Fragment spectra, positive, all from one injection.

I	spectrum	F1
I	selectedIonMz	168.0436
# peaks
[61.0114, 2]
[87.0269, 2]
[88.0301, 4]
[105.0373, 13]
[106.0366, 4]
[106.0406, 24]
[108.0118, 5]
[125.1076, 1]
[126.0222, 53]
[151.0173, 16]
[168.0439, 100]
[M+H]+ of C3H9N3O3S, probably 2-carbamimidamidoethanesulfonic acid, N=C(N)NCCS(=O)(=O)O. Class: Organic sulfonic acids and derivatives. RT 9.9 min. Collision energy 30.
Possible structures for C3H9N3O3S [M+H]+ (probability): 2-carbamimidamidoethanesulfonic acid, N=C(N)NCCS(=O)(=O)O: 79%; other: 21%
Fragment ions: 108.0118 = C2H6NO2S+ loss of CH4N2O; 126.0222 = C2H8NO3S+ loss of CH2N2; 151.0173 = C3H7N2O3S+ loss of NH3; 168.0439 = C3H10N3O3S+ precursor

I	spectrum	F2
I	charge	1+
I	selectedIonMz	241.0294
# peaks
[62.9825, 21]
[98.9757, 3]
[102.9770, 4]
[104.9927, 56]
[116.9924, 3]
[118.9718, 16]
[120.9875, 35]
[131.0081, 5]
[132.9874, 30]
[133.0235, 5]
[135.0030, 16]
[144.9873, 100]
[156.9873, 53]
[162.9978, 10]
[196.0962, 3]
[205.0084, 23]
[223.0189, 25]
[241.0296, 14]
Formula candidates: C7H14O5PS+ (score 0.18, explains 71%). Mass differences fit H2O to 223.0189, 2 H2O to 205.0084. RT 9.9 min. Collision energy 30.

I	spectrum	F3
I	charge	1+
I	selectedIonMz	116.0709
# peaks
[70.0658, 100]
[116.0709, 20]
[M+H]+ of C5H9NO2, probably Proline, O=C(O)C1CCCN1. Class: Carboxylic acids and derivatives. RT 9.9 min. Collision energy 30.
Possible structures for C5H9NO2 [M+H]+ (probability): Proline, O=C(O)C1CCCN1: 75%; other: 25%
Fragment ions: 70.0658 = C4H8N+ pyrrolinium (proline/pyrrolidine immonium); 116.0709 = C5H10NO2+ precursor

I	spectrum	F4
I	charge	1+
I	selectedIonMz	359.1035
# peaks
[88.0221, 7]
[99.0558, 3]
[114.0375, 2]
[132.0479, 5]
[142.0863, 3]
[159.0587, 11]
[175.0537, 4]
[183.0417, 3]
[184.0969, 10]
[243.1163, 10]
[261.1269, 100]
[M+H]+ of C11H23N2O7PS, probably Phosphopantetheine, CC(C)(COP(=O)(O)O)C(O)C(=O)NCCC(=O)NCCS. Class: Organic phosphoric acids and derivatives. RT 10.0 min. Collision energy 30.
Possible structures for C11H23N2O7PS [M+H]+ (probability): Phosphopantetheine, CC(C)(COP(=O)(O)O)C(O)C(=O)NCCC(=O)NCCS: 80%; other: 20%
Fragment ions: 88.0221 = C3H6NS+; 132.0479 = C5H10NOS+; 159.0587 = C6H11N2OS+; 175.0537 = C6H11N2O2S+; 184.0969 = C9H14NO3+; 261.1269 = C11H21N2O3S+ loss of H3PO4

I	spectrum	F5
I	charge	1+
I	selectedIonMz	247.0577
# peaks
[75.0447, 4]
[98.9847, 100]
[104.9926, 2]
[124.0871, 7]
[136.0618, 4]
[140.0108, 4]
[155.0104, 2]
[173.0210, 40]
[M+H]+ of C6H15O8P, probably glycero-3-phospho-(1'-glycerol), O=P(O)(OCC(O)CO)OCC(O)CO. RT 10.0 min. Collision energy 30.
Possible structures for C6H15O8P [M+H]+ (probability): glycero-3-phospho-(1'-glycerol), O=P(O)(OCC(O)CO)OCC(O)CO: 72%; O=P(O)(OCC(O)CO)OC(CO)CO: 4%; other: 24%
Fragment ions: 98.9847 = H4O4P+; 173.0210 = C3H10O6P+ loss of C3H6O2

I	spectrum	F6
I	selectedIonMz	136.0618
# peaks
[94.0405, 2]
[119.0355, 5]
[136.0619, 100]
Ion formula C5H6N5+; adduct and structure open. May be an in-source fragment. RT 10.0 min. Collision energy 30.
Fragment ions: 94.0405 = C4H4N3+ loss of CH2N2; 119.0355 = C5H3N4+ loss of NH3; 136.0619 = C5H6N5+ precursor

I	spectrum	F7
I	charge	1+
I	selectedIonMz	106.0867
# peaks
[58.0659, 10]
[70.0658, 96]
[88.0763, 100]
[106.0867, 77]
Likely Diethanolamine, OCCNCCO or a close isomer (C4H11NO2, [M+H]+). Class: Organonitrogen compounds. RT 10.0 min. Collision energy 30.
Possible structures for C4H11NO2 [M+H]+ (probability): Diethanolamine, OCCNCCO: 46%; other: 54%
Fragment ions: 58.0659 = C3H8N+ loss of CH4O2; 70.0658 = C4H8N+ loss of 2 H2O; 88.0763 = C4H10NO+ loss of H2O; 106.0867 = C4H12NO2+ precursor

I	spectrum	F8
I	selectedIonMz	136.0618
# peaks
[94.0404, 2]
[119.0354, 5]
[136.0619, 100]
Ion formula C5H6N5+; adduct and structure open. RT 10.0 min. Collision energy 30.
Fragment ions: 94.0404 = C4H4N3+ loss of CH2N2; 119.0354 = C5H3N4+ loss of NH3; 136.0619 = C5H6N5+ precursor

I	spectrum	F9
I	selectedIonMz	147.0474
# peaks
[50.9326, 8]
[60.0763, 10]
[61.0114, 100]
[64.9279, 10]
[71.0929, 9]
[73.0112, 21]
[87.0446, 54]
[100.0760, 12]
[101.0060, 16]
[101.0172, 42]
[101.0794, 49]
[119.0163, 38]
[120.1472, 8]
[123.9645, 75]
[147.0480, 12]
Tentative composition C6H11O2S+. RT 10.0 min. Collision energy 30.
Fragment ions: 61.0114 = C2H5S+ loss of C4H6O2; 73.0112 = C3H5S+ loss of C3H6O2; 87.0446 = C4H7O2+ loss of C2H4S; 101.0060 = C4H5OS+ loss of C2H6O; 119.0163 = C4H7O2S+ loss of C2H4; 147.0480 = C6H11O2S+ precursor

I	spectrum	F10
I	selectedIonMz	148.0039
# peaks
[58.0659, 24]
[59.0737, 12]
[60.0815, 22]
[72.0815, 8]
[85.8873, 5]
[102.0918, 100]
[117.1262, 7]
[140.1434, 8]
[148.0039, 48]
Tentative composition C2H7NNaO3S+. RT 10.1 min. Collision energy 30.

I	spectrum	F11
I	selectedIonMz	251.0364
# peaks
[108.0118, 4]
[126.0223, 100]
Ion formula C4H15N2O6S2+; adduct and structure open. RT 10.1 min. Collision energy 30.
Fragment ions: 126.0223 = C2H8NO3S+

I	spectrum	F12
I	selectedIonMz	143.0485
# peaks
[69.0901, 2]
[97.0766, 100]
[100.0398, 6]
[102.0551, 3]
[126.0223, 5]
Ion formula C2H11N2O3S+; adduct and structure open. A better scan would help confirm this. Some main peaks are unassigned, so the spectrum may be mixed. RT 10.1 min. Collision energy 30.

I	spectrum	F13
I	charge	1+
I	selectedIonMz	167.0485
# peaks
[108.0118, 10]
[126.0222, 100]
Ion formula C4H11N2O3S+; adduct and structure open. Class: Organic sulfonic acids and derivatives. RT 10.1 min. Collision energy 30.
Fragment ions: 108.0118 = C2H6NO2S+ loss of C2H5NO; 126.0222 = C2H8NO3S+ loss of C2H3N

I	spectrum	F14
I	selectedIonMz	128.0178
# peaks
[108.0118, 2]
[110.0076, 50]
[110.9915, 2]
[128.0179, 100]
Tentative composition C2H7FNO2S+. RT 10.1 min. Collision energy 30.
Possible structures for C2H6FNO2S [M+H]+ (probability): 2-aminoethanesulfonyl fluoride, NCCS(=O)(=O)F: 33%; other: 67%
Fragment ions: 108.0118 = C2H6NO2S+ loss of HF; 110.0076 = C2H5FNOS+ loss of H2O; 128.0179 = C2H7FNO2S+ precursor

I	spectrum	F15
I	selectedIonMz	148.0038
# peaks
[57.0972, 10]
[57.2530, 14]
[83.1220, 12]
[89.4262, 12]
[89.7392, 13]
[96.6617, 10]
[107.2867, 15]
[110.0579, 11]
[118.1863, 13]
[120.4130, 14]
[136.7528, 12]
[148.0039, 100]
Tentative composition C2H7NNaO3S+. A better scan would help confirm this. RT 10.1 min. Collision energy 30.

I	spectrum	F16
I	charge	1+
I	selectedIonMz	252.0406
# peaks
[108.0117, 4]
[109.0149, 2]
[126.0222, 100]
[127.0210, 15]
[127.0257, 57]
Tentative composition C4H15N2O6S2+. What was isolated is the M+1 isotope of that ion. RT 10.1 min. Collision energy 30.

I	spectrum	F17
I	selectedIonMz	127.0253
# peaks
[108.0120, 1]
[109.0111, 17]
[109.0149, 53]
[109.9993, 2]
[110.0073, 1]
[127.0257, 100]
Ion formula C2H8NO3S+; adduct and structure open. What was isolated is the M+1 isotope of that ion. RT 10.1 min. Collision energy 30.

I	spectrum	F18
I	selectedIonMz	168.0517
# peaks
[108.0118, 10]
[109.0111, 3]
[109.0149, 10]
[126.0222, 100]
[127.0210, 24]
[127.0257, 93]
Ion formula C4H11N2O3S+; adduct and structure open. What was isolated is the M+1 isotope of that ion. RT 10.1 min. Collision energy 30.

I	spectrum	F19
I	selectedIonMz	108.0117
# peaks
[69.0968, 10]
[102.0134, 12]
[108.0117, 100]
Ion formula C2H6NO2S+; adduct and structure open. May be an in-source fragment. RT 10.2 min. Collision energy 30.

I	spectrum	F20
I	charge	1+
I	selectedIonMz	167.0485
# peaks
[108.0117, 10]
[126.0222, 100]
Ion formula C4H11N2O3S+; adduct and structure open. Class: Organic sulfonic acids and derivatives. RT 10.2 min. Collision energy 30.
Fragment ions: 108.0117 = C2H6NO2S+ loss of C2H5NO; 126.0222 = C2H8NO3S+ loss of C2H3N

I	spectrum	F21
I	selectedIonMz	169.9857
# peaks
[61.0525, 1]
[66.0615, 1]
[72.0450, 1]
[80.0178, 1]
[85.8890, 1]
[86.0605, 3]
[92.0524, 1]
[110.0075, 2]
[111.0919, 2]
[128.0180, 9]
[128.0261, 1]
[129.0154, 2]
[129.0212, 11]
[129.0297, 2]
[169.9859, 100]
No annotation. RT 10.2 min. Collision energy 30.

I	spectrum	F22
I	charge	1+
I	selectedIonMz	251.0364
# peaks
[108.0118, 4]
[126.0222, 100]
Ion formula C4H15N2O6S2+; adduct and structure open. RT 10.2 min. Collision energy 30.
Fragment ions: 126.0222 = C2H8NO3S+

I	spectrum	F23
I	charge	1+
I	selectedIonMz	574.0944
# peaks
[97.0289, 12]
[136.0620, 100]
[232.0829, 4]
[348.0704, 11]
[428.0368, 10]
Likely formula C16H25N5O14P2 ([M+H]+, ion C16H26N5O14P2+). Class: Purine nucleotides. RT 10.2 min. Collision energy 30.
Possible structures for C16H25N5O14P2 [M+H]+ (probability): CC1OC(OP(=O)(O)OP(=O)(O)OCC2OC(n3cnc4c(N)ncnc43)C(O)C2O)C(O)C(O)C1O: 17%; CC(OP(=O)(OCC1OC(n2cnc3c(N)ncnc32)C(O)C1O)OP(=O)(O)O)C(O)C(O)C(O)C=O: 4%; other: 79%
Fragment ions: 97.0289 = C5H5O2+; 136.0620 = C5H6N5+; 428.0368 = C9H20NO14P2+

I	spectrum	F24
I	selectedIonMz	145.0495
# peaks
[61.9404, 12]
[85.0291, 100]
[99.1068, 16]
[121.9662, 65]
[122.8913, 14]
Ion formula C6H9O4+; adduct and structure open. RT 10.2 min. Collision energy 30.

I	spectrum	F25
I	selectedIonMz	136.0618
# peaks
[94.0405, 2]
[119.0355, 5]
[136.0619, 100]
Ion formula C5H6N5+; adduct and structure open. May be an in-source fragment. RT 10.2 min. Collision energy 30.
Fragment ions: 94.0405 = C4H4N3+ loss of CH2N2; 119.0355 = C5H3N4+ loss of NH3; 136.0619 = C5H6N5+ precursor

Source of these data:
Species: Mus musculus
MS platform: Thermo Q Exactive HF-X Orbitrap
Study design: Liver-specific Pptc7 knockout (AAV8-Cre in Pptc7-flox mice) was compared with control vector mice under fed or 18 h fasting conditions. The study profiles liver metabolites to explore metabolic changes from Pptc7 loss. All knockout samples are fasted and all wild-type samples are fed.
Extract: acetonitrile/methanol/water 4/4/2
Treatment: fasting 18 h
Method: HILIC positive mode
Genotype: hepatic Pptc7 knockout
Material: Liver
Title: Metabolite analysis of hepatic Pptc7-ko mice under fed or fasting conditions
